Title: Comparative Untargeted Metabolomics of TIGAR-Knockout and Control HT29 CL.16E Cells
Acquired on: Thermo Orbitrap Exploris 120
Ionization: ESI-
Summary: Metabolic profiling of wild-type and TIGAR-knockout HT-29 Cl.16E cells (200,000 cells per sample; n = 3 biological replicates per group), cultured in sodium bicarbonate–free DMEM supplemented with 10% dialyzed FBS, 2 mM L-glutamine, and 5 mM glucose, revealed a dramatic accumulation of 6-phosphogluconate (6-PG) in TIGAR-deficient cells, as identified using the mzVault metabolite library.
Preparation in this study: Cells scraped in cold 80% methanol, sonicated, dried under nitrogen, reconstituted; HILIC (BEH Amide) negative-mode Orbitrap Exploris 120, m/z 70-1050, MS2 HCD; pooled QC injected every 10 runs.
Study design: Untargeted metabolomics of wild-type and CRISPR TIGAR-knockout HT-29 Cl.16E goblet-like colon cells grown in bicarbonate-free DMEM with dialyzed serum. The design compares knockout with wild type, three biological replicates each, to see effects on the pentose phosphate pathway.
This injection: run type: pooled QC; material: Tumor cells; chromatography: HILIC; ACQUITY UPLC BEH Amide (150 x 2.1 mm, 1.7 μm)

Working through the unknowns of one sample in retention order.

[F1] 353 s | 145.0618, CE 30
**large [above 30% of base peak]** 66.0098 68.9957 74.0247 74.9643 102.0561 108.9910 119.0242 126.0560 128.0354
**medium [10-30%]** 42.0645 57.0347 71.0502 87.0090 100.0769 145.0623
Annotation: C5H9N2O3-; most likely C5H10N2O3 as [M-H]-. No structure assigned. The spectrum may be mixed.

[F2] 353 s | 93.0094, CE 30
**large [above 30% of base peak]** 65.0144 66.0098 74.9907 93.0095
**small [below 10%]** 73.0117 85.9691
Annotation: C4HN2O-; most likely C4H2N2O as [M-H]-. No structure assigned. The spectrum may be mixed.

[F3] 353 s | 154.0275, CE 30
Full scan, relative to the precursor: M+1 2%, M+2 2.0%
**large [above 30% of base peak]** 78.9590 [O3P-]
**medium [10-30%]** 96.9696 [H2O4P-]
Annotation: C3H9NO4P-; most likely C3H10NO4P as [M-H]-. No structure assigned. Confidence 0.85.

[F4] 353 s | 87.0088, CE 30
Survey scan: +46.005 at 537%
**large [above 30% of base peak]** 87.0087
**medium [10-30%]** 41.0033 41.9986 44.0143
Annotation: The ion is C3H3O3-.

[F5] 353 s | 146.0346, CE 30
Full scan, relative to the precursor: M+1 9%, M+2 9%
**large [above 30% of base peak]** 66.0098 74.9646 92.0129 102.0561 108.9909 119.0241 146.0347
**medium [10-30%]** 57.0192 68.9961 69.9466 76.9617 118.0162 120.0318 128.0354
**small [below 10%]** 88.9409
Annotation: Losses from the precursor: HCN to 119.0241.

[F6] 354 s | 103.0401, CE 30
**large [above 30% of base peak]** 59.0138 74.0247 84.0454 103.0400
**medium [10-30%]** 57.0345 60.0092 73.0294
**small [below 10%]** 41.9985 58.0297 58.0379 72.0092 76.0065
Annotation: The ion is C4H7O3-. The spectrum may be mixed.

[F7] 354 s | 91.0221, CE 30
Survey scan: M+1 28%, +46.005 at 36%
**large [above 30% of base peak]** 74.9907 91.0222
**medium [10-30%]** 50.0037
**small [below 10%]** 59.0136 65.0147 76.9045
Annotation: Not annotated.

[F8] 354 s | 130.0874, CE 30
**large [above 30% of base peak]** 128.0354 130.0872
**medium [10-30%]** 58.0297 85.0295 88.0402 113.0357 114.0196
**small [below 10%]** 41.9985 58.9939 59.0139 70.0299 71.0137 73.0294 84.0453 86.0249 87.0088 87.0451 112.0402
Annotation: Losses from the precursor: C2H7N to 85.0295. By mass alone: 88.0402 C3H6NO2-, 87.0451 C4H7O2-, 86.0249 C3H4NO2-, 85.0295 C4H5O2-, 84.0453 C4H6NO-, 73.0294 C3H5O2-, 71.0137 C3H3O2-, 70.0299 C3H4NO-, 59.0139 C2H3O2-, 58.0297 C2H4NO-. The spectrum may be mixed.

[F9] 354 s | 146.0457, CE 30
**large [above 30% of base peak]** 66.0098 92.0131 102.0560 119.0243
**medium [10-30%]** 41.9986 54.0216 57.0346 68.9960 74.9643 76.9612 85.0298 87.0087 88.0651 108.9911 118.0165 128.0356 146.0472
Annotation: Losses from the precursor: CO2 to 102.0560, 3 H2O to 92.0131. By mass alone: 128.0356 C5H6NO3-, 102.0560 C4H8NO2-, 87.0087 C3H3O3-, 85.0298 C4H5O2-, 57.0346 C3H5O-. The spectrum may be mixed.

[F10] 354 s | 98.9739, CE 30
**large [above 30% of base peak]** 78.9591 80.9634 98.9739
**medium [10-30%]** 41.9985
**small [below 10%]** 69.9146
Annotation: Reads as inorganic or metal-containing ion. Confidence 0.80. The spectrum may be mixed.

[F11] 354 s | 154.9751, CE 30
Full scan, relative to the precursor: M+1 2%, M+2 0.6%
**large [above 30% of base peak]** 78.9590 [O3P- metaphosphate]
**medium [10-30%]** 96.9696 [H2O4P- dihydrogen phosphate]
**small [below 10%]** 154.9747 [precursor]
Annotation: [M-H]- of C2H5O6P, probably 2-Phosphoglycolic Acid, O=C(O)COP(=O)(O)O. Class: Organic phosphoric acids and derivatives. Confidence 0.82.
Ranked candidates for C2H5O6P [M-H]-: 2-Phosphoglycolic Acid, O=C(O)COP(=O)(O)O (82%); none of these (18%)

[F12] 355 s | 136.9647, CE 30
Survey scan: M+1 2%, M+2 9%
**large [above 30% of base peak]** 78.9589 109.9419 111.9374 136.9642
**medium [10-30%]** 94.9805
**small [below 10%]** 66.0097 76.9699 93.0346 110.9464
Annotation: Reads as inorganic or metal-containing ion. Confidence 0.80.

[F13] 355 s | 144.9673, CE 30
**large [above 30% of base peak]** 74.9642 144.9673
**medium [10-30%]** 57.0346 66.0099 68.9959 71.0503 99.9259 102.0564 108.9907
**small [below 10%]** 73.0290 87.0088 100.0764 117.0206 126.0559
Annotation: [M-H]- of C3H2ClF3O, probably 3-chloro-1,1,1-trifluoropropan-2-one, O=C(CCl)C(F)(F)F.

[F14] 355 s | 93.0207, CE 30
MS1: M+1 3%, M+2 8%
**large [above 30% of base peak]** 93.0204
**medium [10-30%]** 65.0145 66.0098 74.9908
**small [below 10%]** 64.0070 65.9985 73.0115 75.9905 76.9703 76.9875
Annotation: C3HN4-; most likely C3H2N4 as [M-H]-. No structure assigned.

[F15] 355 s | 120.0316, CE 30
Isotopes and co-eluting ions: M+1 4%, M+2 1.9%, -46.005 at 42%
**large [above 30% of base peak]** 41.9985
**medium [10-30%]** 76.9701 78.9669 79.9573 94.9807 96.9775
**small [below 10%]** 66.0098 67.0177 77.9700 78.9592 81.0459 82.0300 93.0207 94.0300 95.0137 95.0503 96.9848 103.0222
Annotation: The ion is C4H2N5-. A better scan would help confirm this. Much of the strong signal is not assigned to this ion.

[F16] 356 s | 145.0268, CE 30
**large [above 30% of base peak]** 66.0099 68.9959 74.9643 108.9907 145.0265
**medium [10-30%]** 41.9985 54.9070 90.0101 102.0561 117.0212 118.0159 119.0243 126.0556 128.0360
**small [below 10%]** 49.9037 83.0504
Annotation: Unknown. The spectrum may be mixed.

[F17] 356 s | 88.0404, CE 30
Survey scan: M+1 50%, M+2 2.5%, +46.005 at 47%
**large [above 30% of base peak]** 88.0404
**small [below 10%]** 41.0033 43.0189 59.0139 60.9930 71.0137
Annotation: Losses from the precursor: NH3 to 71.0137, CH3NO to 43.0189. By mass alone: 71.0137 C3H3O2-, 59.0139 C2H3O2-, 43.0189 C2H3O-, 41.0033 C2HO-.

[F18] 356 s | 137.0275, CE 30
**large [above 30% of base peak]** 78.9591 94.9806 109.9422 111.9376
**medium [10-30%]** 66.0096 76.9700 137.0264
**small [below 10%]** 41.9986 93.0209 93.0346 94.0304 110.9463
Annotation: Reads as inorganic or metal-containing ion. Confidence 0.80. The spectrum may be mixed.

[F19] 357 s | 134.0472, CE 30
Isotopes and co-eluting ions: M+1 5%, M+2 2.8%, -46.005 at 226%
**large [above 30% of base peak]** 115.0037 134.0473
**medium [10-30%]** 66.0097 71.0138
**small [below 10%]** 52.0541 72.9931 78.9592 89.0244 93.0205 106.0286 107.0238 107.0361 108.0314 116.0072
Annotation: The ion is C5H4N5-.

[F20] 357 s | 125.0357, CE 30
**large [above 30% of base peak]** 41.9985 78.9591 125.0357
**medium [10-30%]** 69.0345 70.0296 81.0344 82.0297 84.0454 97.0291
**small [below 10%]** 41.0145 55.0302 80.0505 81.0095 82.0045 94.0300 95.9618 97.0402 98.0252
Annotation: The ion is C5H5N2O2-. The spectrum may be mixed.

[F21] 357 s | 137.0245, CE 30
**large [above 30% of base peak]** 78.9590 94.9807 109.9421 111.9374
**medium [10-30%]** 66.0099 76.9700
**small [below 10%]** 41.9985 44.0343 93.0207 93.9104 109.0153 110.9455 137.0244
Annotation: C7H5O3-; most likely C7H6O3 as [M-H]-. No structure assigned. The spectrum may be mixed.

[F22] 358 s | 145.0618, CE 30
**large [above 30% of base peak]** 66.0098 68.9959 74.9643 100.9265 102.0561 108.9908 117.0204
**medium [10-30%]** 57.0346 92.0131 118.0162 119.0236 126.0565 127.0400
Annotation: The ion is C5H9N2O3-. A better scan would help confirm this. The spectrum may be mixed.

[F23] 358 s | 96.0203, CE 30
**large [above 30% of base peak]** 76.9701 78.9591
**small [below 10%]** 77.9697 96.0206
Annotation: Reads as inorganic or metal-containing ion. Confidence 0.80. The spectrum may be mixed.

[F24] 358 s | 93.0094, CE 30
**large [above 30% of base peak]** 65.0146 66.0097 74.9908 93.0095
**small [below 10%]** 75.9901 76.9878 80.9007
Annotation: C4HN2O-; most likely C4H2N2O as [M-H]-. No structure assigned. The spectrum may be mixed.

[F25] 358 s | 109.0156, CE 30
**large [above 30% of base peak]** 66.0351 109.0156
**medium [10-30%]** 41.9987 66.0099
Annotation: The ion is C3HN4O-.
